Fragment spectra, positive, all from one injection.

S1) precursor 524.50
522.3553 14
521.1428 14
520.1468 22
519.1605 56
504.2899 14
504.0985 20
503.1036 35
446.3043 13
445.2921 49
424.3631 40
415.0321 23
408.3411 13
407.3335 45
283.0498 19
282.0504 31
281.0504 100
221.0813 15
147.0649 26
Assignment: Reads as siloxane background ion. This scan alone may not settle the call. (p = 0.93). Retention time: 1079 s.

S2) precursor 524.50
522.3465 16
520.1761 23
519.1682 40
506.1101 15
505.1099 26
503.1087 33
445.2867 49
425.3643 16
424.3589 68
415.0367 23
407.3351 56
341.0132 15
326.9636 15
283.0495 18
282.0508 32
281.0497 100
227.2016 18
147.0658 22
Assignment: Reads as siloxane background ion. This scan alone may not settle the call. (p = 0.93). Retention time: 1079 s.

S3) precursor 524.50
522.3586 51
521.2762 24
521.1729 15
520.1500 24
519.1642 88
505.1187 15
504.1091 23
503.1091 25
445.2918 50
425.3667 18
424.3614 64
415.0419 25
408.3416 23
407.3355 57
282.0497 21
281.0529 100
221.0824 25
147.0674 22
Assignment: Reads as siloxane background ion. This scan alone may not settle the call. (p = 0.93). Retention time: 1080 s.

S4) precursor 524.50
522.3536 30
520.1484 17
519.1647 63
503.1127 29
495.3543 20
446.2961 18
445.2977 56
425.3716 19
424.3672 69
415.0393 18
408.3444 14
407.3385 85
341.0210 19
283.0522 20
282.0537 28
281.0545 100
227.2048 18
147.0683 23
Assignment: Reads as siloxane background ion. This scan alone may not settle the call. (p = 0.93). Retention time: 1081 s.

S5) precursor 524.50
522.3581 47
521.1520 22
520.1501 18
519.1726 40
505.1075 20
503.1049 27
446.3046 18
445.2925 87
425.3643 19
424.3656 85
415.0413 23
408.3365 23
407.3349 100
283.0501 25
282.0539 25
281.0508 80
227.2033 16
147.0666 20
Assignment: Reads as siloxane background ion. This scan alone may not settle the call. (p = 0.93). Retention time: 1082 s.

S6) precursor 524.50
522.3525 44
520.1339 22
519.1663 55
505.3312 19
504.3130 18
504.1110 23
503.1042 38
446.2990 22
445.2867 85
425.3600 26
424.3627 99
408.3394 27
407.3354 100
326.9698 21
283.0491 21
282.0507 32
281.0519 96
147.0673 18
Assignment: Reads as siloxane background ion. This scan alone may not settle the call. (p = 0.93). Retention time: 1082 s.

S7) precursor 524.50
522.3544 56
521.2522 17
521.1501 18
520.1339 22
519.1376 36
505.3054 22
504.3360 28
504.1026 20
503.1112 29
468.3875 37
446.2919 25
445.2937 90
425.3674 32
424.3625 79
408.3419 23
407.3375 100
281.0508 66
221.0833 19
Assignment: Reads as siloxane background ion. This scan alone may not settle the call. (p = 0.93). Retention time: 1083 s.

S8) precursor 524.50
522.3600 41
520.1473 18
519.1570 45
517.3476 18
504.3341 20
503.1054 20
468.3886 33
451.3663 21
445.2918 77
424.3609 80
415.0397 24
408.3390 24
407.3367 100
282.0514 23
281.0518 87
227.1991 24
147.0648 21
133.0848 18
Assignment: Reads as siloxane background ion. This scan alone may not settle the call. (p = 0.93). Retention time: 1084 s.

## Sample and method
Acquired on: TripleTOF 5600+
Sample: method: SWATH positive mode; run type: blank
Study: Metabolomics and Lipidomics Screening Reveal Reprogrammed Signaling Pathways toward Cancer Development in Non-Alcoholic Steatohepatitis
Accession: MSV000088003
